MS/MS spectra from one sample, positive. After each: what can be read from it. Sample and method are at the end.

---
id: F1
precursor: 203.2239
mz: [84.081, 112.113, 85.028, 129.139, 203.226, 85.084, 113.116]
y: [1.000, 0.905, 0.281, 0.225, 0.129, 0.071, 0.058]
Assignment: Likely Spermine, NCCCNCCCCNCCCN or a close isomer (C10H26N4, [M+H]+). Class: Organonitrogen compounds. Confidence 0.88. It comes off at 0.3 min.
Annotated peaks: 84.081: C5H10N+ | 129.139: C7H17N2+ (loss of C3H10N2)
Chance of each structure for C10H26N4 [M+H]+: Spermine, NCCCNCCCCNCCCN: 44% | none of these: 56%

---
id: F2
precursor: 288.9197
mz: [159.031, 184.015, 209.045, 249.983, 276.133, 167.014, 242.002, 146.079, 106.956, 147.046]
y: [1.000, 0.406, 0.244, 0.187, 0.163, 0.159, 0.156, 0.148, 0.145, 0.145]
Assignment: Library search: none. Formula: undetermined. It comes off at 0.3 min.

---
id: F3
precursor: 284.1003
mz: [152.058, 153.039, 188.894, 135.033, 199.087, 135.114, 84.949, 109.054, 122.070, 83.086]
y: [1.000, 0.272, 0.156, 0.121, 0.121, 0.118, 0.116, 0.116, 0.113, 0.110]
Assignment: Ion C10H14N5O5+, likely [M+H]+ of C10H13N5O5; structure open. Class: Purine nucleosides. Confidence 0.84. It comes off at 0.8 min.
Annotated peaks: 83.086: C6H11+ | 122.070: C6H8N3+ | 152.058: C5H6N5O+
Chance of each structure for C10H13N5O5 [M+H]+: Guanosine, Nc1nc2c(ncn2C2OC(CO)C(O)C2O)c(=O)[nH]1: 26% | Crotonoside, Nc1nc(O)nc2c1ncn2C1OC(CO)C(O)C1O: 3% | none of these: 71%

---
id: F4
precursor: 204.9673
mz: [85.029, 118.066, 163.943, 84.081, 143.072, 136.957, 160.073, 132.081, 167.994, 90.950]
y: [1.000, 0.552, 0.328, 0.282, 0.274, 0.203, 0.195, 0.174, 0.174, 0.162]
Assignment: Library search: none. Formula: undetermined. It comes off at 0.8 min.

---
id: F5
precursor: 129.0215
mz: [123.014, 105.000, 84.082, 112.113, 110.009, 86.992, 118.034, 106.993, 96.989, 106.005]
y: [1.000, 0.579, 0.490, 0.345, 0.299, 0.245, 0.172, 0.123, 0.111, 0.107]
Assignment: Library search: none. Formula: undetermined. It comes off at 2.2 min.

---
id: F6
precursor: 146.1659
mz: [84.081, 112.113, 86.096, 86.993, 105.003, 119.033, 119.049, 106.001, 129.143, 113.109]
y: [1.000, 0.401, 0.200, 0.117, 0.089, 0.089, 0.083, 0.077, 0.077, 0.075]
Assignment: Composition C7H20N3+; not identified further. Much of the strong signal is not assigned to this ion. It comes off at 2.2 min.

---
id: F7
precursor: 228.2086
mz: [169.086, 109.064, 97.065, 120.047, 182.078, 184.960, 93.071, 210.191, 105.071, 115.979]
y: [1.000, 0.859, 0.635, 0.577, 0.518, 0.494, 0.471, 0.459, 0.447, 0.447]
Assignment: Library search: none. Formula: undetermined. It comes off at 2.5 min.

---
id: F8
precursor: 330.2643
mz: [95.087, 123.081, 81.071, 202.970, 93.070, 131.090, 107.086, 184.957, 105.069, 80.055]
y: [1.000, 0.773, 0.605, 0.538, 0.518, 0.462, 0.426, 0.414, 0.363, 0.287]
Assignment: Best ion formula, uncertain: C18H36NO4+. Much of the strong signal is not assigned to this ion. It comes off at 2.7 min.

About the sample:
Species: Mus musculus
MS platform: maXis
Material: heart tissue
Health: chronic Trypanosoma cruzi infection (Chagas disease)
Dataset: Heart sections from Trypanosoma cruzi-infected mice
